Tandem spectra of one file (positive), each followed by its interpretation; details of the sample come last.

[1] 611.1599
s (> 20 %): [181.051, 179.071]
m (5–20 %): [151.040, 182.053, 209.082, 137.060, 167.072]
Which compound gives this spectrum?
Ion formula probably C27H31O16+. RT = 3.3 min.
Fragment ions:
137.060 C8H9O2+
151.040 C8H7O3+
179.071 C10H11O3+
181.051 C9H9O4+
209.082 C11H13O4+

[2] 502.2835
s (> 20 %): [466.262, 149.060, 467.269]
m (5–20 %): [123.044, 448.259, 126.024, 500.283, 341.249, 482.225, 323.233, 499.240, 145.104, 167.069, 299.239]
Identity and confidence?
Tentatively CC(CC(=O)NCCS(=O)(=O)O)C1CCC2C3C(O)CC4CC(O)CCC4(C)C3CC(O)C12C or a related isomer (C25H43NO7S, [M+H]+). Likely class: Steroids and steroid derivatives. RT = 3.4 min.
Fragment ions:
123.044 C7H7O2+
149.060 C9H9O2+
299.239 C18H35OS+
341.249 C23H33O2+
466.262 C25H40NO5S+ (loss of 2 H2O)
467.269 C25H41NO5S+•
Structure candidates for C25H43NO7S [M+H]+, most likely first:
CC(CC(=O)NCCS(=O)(=O)O)C1CCC2C3C(O)CC4CC(O)CCC4(C)C3CC(O)C12C, p=19%
CC12CCC(O)CC1CC(O)C1C2CC(O)C2(C)C(CCCC(=O)NCCS(=O)(=O)O)CCC12, p=11%
COC(=O)CCC(C)C1CCC2C3C(NS(=O)(=O)O)C(O)C4CC(O)CCC4(C)C3CCC12C, p=4%
CC(CCC(=O)NCS(=O)(=O)O)C1CCC2C3C(O)CC4CC(O)CCC4(C)C3CC(O)C12C, p=4%
not listed, p=62%

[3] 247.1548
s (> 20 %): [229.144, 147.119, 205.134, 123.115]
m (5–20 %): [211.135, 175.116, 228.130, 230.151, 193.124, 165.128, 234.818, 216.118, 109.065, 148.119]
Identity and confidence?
Ion formula probably C12H23O5+. RT = 3.4 min

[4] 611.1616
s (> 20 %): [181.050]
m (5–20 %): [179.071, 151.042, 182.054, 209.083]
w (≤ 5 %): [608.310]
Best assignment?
Ion formula probably C27H31O16+. This scan alone may not settle the call. RT = 3.4 min.
Fragment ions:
179.071 C10H11O3+
181.050 C9H9O4+

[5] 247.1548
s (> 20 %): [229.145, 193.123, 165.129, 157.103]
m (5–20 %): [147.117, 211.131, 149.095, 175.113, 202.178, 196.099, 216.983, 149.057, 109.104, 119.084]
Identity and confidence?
Ion formula probably C12H23O5+. RT = 3.4 min.
Fragment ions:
147.117 C11H15+
175.113 C12H15O+ (loss of H8O4)
193.123 C12H17O2+ (loss of 3 H2O)
229.145 C12H21O4+ (loss of H2O)
Structure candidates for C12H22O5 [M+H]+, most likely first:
6-hydroxydodecanedioic acid, O=C(O)CCCCCC(O)CCCCC(=O)O, p=4%
5-hydroxydodecanedioic acid, O=C(O)CCCCCCC(O)CCCC(=O)O, p=4%
1,2,3-trihydroxydodecane-4,5-dione, CCCCCCCC(=O)C(=O)C(O)C(O)CO, p=3%
not listed, p=89%

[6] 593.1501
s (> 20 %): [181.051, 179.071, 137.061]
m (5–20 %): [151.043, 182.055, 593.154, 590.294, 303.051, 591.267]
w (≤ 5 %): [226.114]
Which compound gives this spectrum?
Ion formula probably C27H29O15+. This scan alone may not settle the call. RT = 3.4 min.
Fragment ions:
137.061 C8H9O2+
179.071 C10H11O3+
181.051 C9H9O4+
303.051 C15H11O7+
593.154 C27H29O15+ (precursor)

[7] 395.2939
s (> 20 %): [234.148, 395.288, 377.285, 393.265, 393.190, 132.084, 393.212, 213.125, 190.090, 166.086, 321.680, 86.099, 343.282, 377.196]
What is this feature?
Mass differences fit H2O to 377.285. No formula scored well. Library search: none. RT = 3.4 min

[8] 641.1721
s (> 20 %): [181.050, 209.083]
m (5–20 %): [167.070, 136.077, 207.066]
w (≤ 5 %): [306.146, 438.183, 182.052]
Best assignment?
Ion formula probably C28H33O17+. RT = 3.4 min.
Fragment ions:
167.070 C9H11O3+
181.050 C9H9O4+
207.066 C11H11O4+

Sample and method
Organism: Mus musculus
Acquired on: maXis
Preparation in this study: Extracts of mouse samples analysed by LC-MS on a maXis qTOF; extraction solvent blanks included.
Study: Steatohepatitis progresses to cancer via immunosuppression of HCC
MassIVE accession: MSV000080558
